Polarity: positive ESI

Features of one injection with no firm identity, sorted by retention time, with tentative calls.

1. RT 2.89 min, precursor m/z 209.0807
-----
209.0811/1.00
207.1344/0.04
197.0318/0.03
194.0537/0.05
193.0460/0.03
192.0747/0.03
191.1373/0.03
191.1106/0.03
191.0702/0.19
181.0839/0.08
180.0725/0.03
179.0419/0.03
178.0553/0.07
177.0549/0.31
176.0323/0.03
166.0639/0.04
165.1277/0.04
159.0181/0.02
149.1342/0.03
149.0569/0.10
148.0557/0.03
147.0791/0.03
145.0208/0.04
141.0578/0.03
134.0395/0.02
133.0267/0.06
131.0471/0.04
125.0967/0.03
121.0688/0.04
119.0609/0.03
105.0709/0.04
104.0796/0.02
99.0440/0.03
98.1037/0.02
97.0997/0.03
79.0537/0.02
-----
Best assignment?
Composition C11H13O4+; not identified further.

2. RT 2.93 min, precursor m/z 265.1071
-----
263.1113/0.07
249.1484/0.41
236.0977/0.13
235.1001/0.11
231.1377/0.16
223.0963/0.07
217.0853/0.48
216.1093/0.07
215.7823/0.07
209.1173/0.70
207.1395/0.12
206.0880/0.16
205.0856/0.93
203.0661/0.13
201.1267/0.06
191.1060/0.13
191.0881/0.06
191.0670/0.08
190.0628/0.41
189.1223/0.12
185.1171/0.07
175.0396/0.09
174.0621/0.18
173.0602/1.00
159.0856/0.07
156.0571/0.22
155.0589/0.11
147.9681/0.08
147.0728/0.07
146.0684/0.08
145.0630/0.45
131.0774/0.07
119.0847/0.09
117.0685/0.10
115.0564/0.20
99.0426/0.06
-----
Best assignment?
Composition C14H17O5+; not identified further. This scan alone may not settle the call. (p = 0.95).
Assigned peaks: m/z 119.0847 C9H11+ | m/z 156.0571 C11H8O+• | m/z 173.0602 C11H9O2+ (loss of C3H8O3) | m/z 175.0396 C10H7O3+ (loss of C4H10O2) | m/z 190.0628 C11H10O3+• | m/z 191.1060 C12H15O2+ (loss of C2H2O3) | m/z 205.0856 C12H13O3+ (loss of C2H4O2) | m/z 209.1173 C12H17O3+ (loss of C2O2) | m/z 217.0853 C13H13O3+ (loss of CH4O2) | m/z 223.0963 C12H15O4+ (loss of C2H2O)

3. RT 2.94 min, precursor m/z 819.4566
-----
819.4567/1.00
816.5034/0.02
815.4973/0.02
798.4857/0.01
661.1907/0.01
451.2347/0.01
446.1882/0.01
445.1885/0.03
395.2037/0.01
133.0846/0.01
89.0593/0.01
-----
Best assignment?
Tentative composition C35H72NaO19+. This ion alone may not settle the call.
